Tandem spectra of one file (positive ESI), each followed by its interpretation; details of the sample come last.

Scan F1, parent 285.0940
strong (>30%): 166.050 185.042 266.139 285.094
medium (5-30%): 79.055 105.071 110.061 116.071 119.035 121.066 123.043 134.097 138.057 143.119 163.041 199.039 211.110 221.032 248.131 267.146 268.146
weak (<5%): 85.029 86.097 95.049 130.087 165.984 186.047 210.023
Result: Composition C11H18NaO7+; not identified further. A better scan would help confirm this. It comes off at 69 s.

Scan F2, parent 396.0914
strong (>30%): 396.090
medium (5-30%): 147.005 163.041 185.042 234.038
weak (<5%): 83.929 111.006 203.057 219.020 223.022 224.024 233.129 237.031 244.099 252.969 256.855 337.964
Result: C15H19NNaO10+; most likely C15H19NO10 as [M+Na]+. No structure assigned. A better scan would help confirm this. Estimated probability 0.78. It comes off at 69 s.
Chance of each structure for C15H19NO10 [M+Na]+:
- DIMBOA + O-Hex, COc1ccc2c(c1)OC(OC1OC(CO)C(O)C(O)C1O)C(=O)N2O, p=0.35
- COC(=O)CC(C=CC(=O)O)=C(C#N)OC1OC(CO)C(O)C(O)C1O, p=0.05
- not listed, p=0.60

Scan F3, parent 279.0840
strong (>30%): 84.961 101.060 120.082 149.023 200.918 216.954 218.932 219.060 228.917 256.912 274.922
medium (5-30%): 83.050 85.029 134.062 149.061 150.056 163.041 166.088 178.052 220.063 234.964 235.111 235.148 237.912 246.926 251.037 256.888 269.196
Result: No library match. No formula scored well. Fragments with one fitting formula: 85.029 C4H5O2+, 83.050 C5H7O+. It comes off at 71 s.

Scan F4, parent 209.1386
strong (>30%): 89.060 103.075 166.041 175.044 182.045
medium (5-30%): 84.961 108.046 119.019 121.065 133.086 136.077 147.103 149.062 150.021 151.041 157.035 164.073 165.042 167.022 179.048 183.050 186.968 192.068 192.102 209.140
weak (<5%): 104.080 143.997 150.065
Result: Assigned ions: 103.075 C5H11O2+, 89.060 C4H9O2+. C9H21O5+; most likely C9H20O5 as [M+H]+. No structure assigned. Some main peaks are unassigned, so the spectrum may be mixed. It comes off at 71 s.

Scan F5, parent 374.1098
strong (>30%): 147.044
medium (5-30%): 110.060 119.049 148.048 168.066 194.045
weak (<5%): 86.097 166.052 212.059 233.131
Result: [M+H]+ of C15H19NO10; a weak lead is DIMBOA + O-Hex, COc1ccc2c(c1)OC(OC1OC(CO)C(O)C(O)C1O)C(=O)N2O or something close to it. A better scan would help confirm this. Estimated probability 0.60. It comes off at 71 s.
Chance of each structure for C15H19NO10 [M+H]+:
- DIMBOA + O-Hex, COc1ccc2c(c1)OC(OC1OC(CO)C(O)C(O)C1O)C(=O)N2O, p=0.60
- COc1ccc2c(c1)OC(O)C(=O)N2OC1OC(CO)C(O)C(O)C1O, p=0.05
- COc1ccc2c(c1)ON(O)C(=O)C2OC1OC(CO)C(O)C(O)C1O, p=0.03
- not listed, p=0.32

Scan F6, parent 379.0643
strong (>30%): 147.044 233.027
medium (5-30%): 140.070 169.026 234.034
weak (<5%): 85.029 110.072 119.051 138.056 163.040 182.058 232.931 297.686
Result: Main product ions: 233.027 C6H10NaO8+, 169.026 C9H6NaO2+, 147.044 C9H7O2+, 85.029 C4H5O2+. Tentatively Coumaroyl + C6H9O8, O=C(C=Cc1ccc(O)cc1)OC(C(=O)O)C(O)C(O)C(O)C(=O)O (C15H16O10, [M+Na]+). Estimated probability 0.65. It comes off at 72 s.
Chance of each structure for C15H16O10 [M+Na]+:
- Coumaroyl + C6H9O8, O=C(C=Cc1ccc(O)cc1)OC(C(=O)O)C(O)C(O)C(O)C(=O)O, p=0.65
- not listed, p=0.35

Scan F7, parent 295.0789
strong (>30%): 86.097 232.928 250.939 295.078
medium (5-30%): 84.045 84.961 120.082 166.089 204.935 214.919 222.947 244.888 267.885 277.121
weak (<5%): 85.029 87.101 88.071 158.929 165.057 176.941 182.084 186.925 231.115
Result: Likely inorganic or metal-containing ion. Estimated probability 0.80. It comes off at 72 s.

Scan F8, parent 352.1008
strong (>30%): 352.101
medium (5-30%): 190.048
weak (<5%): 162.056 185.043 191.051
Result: Peaks explained: 190.048 C8H9NNaO3+, 185.043 C6H10NaO5+. C14H19NNaO8+; most likely C14H19NO8 as [M+Na]+. No structure assigned. Estimated probability 0.71. It comes off at 72 s.
Chance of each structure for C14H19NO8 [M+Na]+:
- Lithospermoside, N#CC=C1C=CC(O)C(O)C1OC1OC(CO)C(O)C(O)C1O, p=0.10
- not listed, p=0.90

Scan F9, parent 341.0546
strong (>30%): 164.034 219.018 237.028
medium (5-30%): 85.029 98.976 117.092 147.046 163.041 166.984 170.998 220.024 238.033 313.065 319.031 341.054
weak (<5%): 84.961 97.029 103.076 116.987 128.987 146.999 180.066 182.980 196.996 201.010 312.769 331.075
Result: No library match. Tentative formulas, best first: C12H13N4O6S+, score 0.22. Fragments with one fitting formula: 117.092 C6H13O2+, 85.029 C4H5O2+. It comes off at 73 s.

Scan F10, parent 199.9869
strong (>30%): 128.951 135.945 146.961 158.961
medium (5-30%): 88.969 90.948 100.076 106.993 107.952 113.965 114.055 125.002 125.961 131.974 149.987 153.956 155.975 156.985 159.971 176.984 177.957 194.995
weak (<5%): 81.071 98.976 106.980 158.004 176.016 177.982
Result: Likely inorganic or metal-containing ion. Estimated probability 0.80. It comes off at 73 s.

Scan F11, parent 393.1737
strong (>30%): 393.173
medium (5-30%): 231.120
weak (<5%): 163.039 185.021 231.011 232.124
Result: C15H30NaO10+; most likely C15H30O10 as [M+Na]+. No structure assigned. A better scan would help confirm this. Estimated probability 0.79. It comes off at 73 s.

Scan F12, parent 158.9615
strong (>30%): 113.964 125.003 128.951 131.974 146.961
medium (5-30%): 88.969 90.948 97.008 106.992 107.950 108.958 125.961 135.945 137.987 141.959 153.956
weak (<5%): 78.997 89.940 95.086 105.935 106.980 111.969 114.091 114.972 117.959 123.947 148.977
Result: Likely inorganic or metal-containing ion. Estimated probability 0.80. It comes off at 74 s.

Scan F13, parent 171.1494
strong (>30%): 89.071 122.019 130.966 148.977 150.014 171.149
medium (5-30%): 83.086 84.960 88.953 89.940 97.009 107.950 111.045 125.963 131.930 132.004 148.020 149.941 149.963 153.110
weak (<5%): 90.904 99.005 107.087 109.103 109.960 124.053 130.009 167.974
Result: Ion formula probably C9H19N2O+. A better scan would help confirm this. Some main peaks are unassigned, so the spectrum may be mixed. It comes off at 74 s.

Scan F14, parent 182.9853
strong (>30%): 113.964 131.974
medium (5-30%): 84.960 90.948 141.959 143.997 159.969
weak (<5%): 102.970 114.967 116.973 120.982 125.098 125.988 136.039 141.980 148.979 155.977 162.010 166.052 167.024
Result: Likely inorganic or metal-containing ion. Estimated probability 0.80. It comes off at 75 s.

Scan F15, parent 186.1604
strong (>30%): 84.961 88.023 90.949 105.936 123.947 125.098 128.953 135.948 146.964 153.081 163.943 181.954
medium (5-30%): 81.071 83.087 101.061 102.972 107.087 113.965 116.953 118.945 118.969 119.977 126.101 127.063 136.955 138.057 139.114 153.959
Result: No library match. No formula scored well. Fragments with one fitting formula: 81.071 C6H9+. It comes off at 75 s.

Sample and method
Source: Zea mays
Instrument: Q-Exactive
Preparation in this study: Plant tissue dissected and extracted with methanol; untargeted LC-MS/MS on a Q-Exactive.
Extract: methanol
Material: corn plant tissue
Treatment: untreated control
Study: Corn-Bacillus Interaction V
